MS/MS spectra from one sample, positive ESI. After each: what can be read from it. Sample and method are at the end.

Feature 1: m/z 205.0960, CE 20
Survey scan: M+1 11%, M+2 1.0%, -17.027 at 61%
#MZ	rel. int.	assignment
188.069	100.0	C11H10NO2+ loss of NH3
146.058	79.2	C9H8NO+ loss of C2H5NO
85.029	46.9	C4H5O2+
118.064	33.2	C8H8N+ (piece *c1c[nH]c2ccccc12)
144.079	26.8	C10H10N+ loss of CH3NO2
159.090	20.8	C10H11N2+ tryptophan immonium
189.073	18.9
132.079	16.3	C9H10N+ (piece *Cc1c[nH]c2ccccc12)
147.062	9.7
145.048	8.2
170.058	7.6	C11H8NO+ loss of H2O + NH3
143.071	7.2
130.064	5.9	C9H8N+ indolylmethyl (quinolinium)
142.063	5.4	C10H8N+ loss of CH5NO2
115.054	3.2
117.069	2.9
74.024	2.7
119.068	2.7
117.056	2.7
145.082	2.5
86.032	2.3
160.093	2.2
Call: [M+H]+ of C11H12N2O2, probably Tryptophan, NC(Cc1c[nH]c2ccccc12)C(=O)O. Likely class: Indoles and derivatives. Confidence 0.82. It comes off at 9.5 min.
Possible structures for C11H12N2O2 [M+H]+ (probability): 82% Tryptophan, NC(Cc1c[nH]c2ccccc12)C(=O)O; 18% none of these

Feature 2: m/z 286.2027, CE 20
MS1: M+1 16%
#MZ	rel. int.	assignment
85.029	100.0	C4H5O2+
104.071	45.7	C4H10NO2+
286.202	24.7	C15H28NO4+ (precursor)
193.997	16.6
88.076	8.3	C4H10NO+
203.993	7.0
284.332	6.0
270.244	6.0
106.087	5.4	C4H12NO2+
87.044	5.4	C4H7O2+
227.127	4.0	C12H19O4+ loss of C3H9N
86.032	3.4
144.100	3.4
70.066	3.0
102.092	2.7
97.101	2.7
228.196	2.0
Call: Ion formula probably C15H28NO4+. Likely class: Fatty Acyls. Confidence 0.67. It comes off at 9.5 min.

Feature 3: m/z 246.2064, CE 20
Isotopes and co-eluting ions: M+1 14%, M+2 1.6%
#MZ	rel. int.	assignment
246.206	100.0	C13H28NO3+ (precursor)
88.076	23.1	C4H10NO+
228.195	16.8	C13H26NO2+ loss of H2O
70.065	12.3	C4H8N+
106.087	11.4	C4H12NO2+
81.070	10.4	C6H9+
102.092	6.5	C5H12NO+
67.054	5.0	C5H7+
124.086	4.5
85.029	4.2	C4H5O2+
184.167	2.2
229.198	2.1
69.070	1.4	C5H9+
202.179	1.3	C11H24NO2+ loss of C2H4O
79.054	1.1	C6H7+
132.075	1.0
95.086	1.0	C7H11+
89.079	0.8
226.179	0.7
82.073	0.7
86.097	0.6
114.065	0.6
71.069	0.6
97.101	0.5
85.066	0.5
Call: Ion C13H28NO3+, likely [M+H]+ of C13H27NO3; structure open. Confidence 0.82. It comes off at 9.6 min.

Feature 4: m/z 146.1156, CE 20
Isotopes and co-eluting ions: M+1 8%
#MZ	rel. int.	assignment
87.045	100.0	C4H7O2+ loss of C3H9N
146.116	82.9	C7H16NO2+ (precursor)
85.029	15.4
118.065	6.3
84.081	6.3	C5H10N+ loss of C2H6O2
91.055	5.8
69.033	5.7	C4H5O+ loss of C3H11NO
97.028	5.3
Call: Tentatively Acetylcholine, CC(=O)OCC[N+](C)(C)C (C7H16NO2, [M]+). Confidence 0.68. It comes off at 9.6 min.
Possible structures for C7H16NO2 [M]+ (probability): 68% Acetylcholine, CC(=O)OCC[N+](C)(C)C; 8% Deoxycarnitine, C[N+](C)(C)CCCC(=O)O; 5% 2-formyloxypropyl(trimethyl)azanium, CC(C[N+](C)(C)C)OC=O; 3% 3-formyloxypropyl(trimethyl)azanium, C[N+](C)(C)CCCOC=O; 16% none of these

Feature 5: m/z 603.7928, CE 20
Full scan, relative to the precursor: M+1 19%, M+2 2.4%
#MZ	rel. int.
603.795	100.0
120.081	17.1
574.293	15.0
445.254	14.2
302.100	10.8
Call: Reads as multiply charged ion. Another ion of the same compound would help confirm this. Confidence 0.90. It comes off at 9.6 min.

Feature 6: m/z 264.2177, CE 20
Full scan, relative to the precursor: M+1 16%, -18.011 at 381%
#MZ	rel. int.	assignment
246.206	100.0	C13H28NO3+ loss of H2O
132.076	84.9
264.217	73.3	C13H30NO4+ (precursor)
228.195	35.3	C13H26NO2+ loss of 2 H2O
88.076	28.7	C4H10NO+
90.055	16.8	C3H8NO2+
106.087	15.5	C4H12NO2+
81.070	14.8	C6H9+
247.208	12.2
70.065	10.1	C4H8N+
102.092	7.7	C5H12NO+
133.077	6.0
229.199	5.5
67.054	3.8
85.030	3.3
Call: Ion formula probably C13H30NO4+. Confidence 0.59. It comes off at 9.6 min.

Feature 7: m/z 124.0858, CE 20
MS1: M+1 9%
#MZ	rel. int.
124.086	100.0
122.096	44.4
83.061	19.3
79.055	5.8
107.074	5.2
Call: Composition C6H10N3+; not identified further. This scan alone may not settle the call. It comes off at 9.6 min.

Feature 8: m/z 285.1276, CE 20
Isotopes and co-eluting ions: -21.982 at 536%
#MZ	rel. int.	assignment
85.028	100.0	C4H5O2+
132.075	62.0
154.056	52.6
136.046	50.4
Call: [2M+Na]+ of C4H9N3O2, probably Creatine, CN(CC(=O)O)C(=N)N. Likely class: Carboxylic acids and derivatives. Another ion of the same compound would help confirm this. Confidence 0.81. It comes off at 9.7 min.

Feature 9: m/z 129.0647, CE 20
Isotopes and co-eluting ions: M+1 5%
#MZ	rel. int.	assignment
83.061	100.0	C4H7N2+ loss of CH2O2
90.056	40.4	C3H8NO2+ loss of C2HN
129.065	19.3	C5H9N2O2+ (precursor)
84.065	4.4
86.060	4.0	C4H8NO+ loss of HNCO
68.050	3.6
66.034	3.1
87.056	3.0
Call: Ion C5H9N2O2+, likely [M+H]+ of C5H8N2O2; structure open. Likely class: Carboxylic acids and derivatives. Confidence 0.84. It comes off at 9.7 min.
Possible structures for C5H8N2O2 [M+H]+ (probability): 7% 2-Amino-4-cyanobutanoic acid, N#CCCC(N)C(=O)O; 4% 3-methyl-4,5-dihydro-1H-pyrazole-5-carboxylic acid, CC1=NNC(C(=O)O)C1; 4% 1,4,5,6-tetrahydropyridazine-6-carboxylic acid, O=C(O)C1CCC=NN1; 85% none of these

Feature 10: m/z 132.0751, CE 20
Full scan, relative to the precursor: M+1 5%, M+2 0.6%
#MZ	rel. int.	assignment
90.055	100.0	C3H8NO2+ loss of CH2N2
132.076	50.6	C4H10N3O2+ (precursor)
86.061	9.1
87.055	6.7	C3H7N2O+ loss of CH3NO
91.059	4.7
68.050	4.7
84.064	4.5
114.066	4.3	C4H8N3O+ loss of H2O
83.061	3.2
86.096	2.0
Call: [M+H]+ of C4H9N3O2, probably Creatine, CN(CC(=O)O)C(=N)N. Likely class: Carboxylic acids and derivatives. Confidence 0.87. It comes off at 9.7 min.
Possible structures for C4H9N3O2 [M+H]+ (probability): 87% Creatine, CN(CC(=O)O)C(=N)N; 13% none of these

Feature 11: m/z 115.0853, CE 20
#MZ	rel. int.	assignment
70.065	100.0	C4H8N+ loss of CH3NO
72.081	61.2	C4H10N+ loss of HNCO
Call: Ion C5H11N2O+, likely [M+H]+ of C5H10N2O; structure open. This scan alone may not settle the call. Confidence 0.90. It comes off at 9.8 min.

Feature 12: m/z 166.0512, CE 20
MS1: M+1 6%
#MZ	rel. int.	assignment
74.024	100.0	C2H4NO2+ loss of C3H8OS
102.055	20.4	C4H8NO2+ (piece *CCC(N)C(=O)O)
75.027	16.3
149.024	10.1
95.060	6.4
120.081	5.5
Call: [M+H]+ of C5H11NO3S, probably Methionine sulfoxide, C[S+]([O-])CCC(N)C(=O)O. Likely class: Carboxylic acids and derivatives. Confidence 0.84. It comes off at 9.8 min.
Possible structures for C5H11NO3S [M+H]+ (probability): 84% Methionine sulfoxide, C[S+]([O-])CCC(N)C(=O)O; 16% none of these

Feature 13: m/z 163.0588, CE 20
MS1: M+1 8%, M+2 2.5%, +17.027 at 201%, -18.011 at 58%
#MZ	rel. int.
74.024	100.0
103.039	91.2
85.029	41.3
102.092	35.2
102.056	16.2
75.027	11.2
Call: Composition C6H11O5+; not identified further. Another ion of the same compound would help confirm this. It comes off at 9.8 min.

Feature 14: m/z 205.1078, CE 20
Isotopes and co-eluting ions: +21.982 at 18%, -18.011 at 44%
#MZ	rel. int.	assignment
85.028	100.0	C4H5O2+
123.080	21.3	C8H11O+ loss of CH6O4
188.067	17.4
Call: Ion formula probably C9H17O5+. This scan alone may not settle the call. Confidence 0.80. It comes off at 9.9 min.

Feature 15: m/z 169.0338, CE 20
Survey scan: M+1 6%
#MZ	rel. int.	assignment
169.034	100.0	C5H5N4O3+ (precursor)
141.039	41.0	C4H5N4O2+ loss of CO
96.019	32.0	C3H2N3O+ loss of C2H3NO2
152.007	28.5
70.040	23.3
124.086	20.8
126.029	19.8	C4H4N3O2+ loss of HNCO
98.036	17.8	C3H4N3O+ loss of C2HNO2
69.009	9.9	C2HN2O+
96.069	8.4
124.013	8.4	C4H2N3O2+ loss of CH3NO
95.061	5.6
83.061	4.3
109.077	4.3
Call: [M+H]+ of C5H4N4O3, probably Uric acid, O=c1[nH]c(=O)c2[nH]c(O)nc2[nH]1. Likely class: Imidazopyrimidines. Confidence 0.83. It comes off at 9.9 min.
Possible structures for C5H4N4O3 [M+H]+ (probability): 83% Uric acid, O=c1[nH]c(=O)c2[nH]c(O)nc2[nH]1; 4% 2,4-dihydro-1H-pyrazolo[4,3-d]pyrimidine-3,5,7-trione, O=c1[nH]c(=O)c2[nH][nH]c(=O)c2[nH]1; 13% none of these

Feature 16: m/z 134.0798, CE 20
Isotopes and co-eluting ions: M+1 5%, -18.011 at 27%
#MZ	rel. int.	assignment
70.066	100.0	C4H8N+ loss of CH2O2 + H2O
71.050	99.4	C4H7O+ loss of CH5NO2
88.076	54.3	C4H10NO+ loss of CH2O2
86.060	23.4	C4H8NO+ loss of CH4O2
90.055	19.5	C3H8NO2+ loss of C2H4O
132.076	10.8
Call: [M+H]+ of C5H11NO3, probably NC(CCCO)C(=O)O. Likely class: Carboxylic acids and derivatives. Confidence 0.73. It comes off at 9.9 min.
Possible structures for C5H11NO3 [M+H]+ (probability): 73% NC(CCCO)C(=O)O; 27% none of these

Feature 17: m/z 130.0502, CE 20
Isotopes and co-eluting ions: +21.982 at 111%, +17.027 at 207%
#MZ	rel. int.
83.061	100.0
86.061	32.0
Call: Composition C5H8NO3+; not identified further. This scan alone may not settle the call. Some main peaks are unassigned, so the spectrum may be mixed. It comes off at 10.0 min.

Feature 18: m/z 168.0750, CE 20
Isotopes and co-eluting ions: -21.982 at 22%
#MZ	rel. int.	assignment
124.086	100.0	C6H10N3+ loss of CO2
95.060	71.7	C5H7N2+ loss of C2H3NO2
141.039	26.4
109.077	26.0	C6H9N2+ loss of CHNO2
83.060	24.4	C4H7N2+ loss of C3H3NO2
152.007	21.7
96.020	19.8	C3H2N3O+ loss of C4H8O
168.076	18.8	C7H10N3O2+ (precursor)
96.068	18.5
70.040	14.9
126.030	13.5	C4H4N3O2+ loss of C3H6
97.076	12.2	C5H9N2+ loss of C2HNO2
Call: [M+H]+ of C7H9N3O2, probably Spinacine, O=C(O)C1Cc2[nH]cnc2CN1. Confidence 0.71. It comes off at 10.0 min.
Possible structures for C7H9N3O2 [M+H]+ (probability): 71% Spinacine, O=C(O)C1Cc2[nH]cnc2CN1; 29% none of these

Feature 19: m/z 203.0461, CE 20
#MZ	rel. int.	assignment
85.029	100.0	C4H5O2+
119.019	30.9
Call: Ion C7H11N2O3S+, likely [M+H]+ of C7H10N2O3S; structure open. Confidence 0.72. It comes off at 10.1 min.

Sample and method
Sample origin: Homo sapiens
Mass spectrometer: Bruker Impact II QqTOF
Study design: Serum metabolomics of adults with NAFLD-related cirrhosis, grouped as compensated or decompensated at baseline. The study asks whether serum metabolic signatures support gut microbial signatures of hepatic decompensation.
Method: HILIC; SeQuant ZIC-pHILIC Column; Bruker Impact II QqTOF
Material: serum
Clinical group: compensated NAFLD-related cirrhosis
This injection: chromatography: HILIC; SeQuant ZIC-pHILIC Column
Data set: Cirrhosis-related metabolomics study
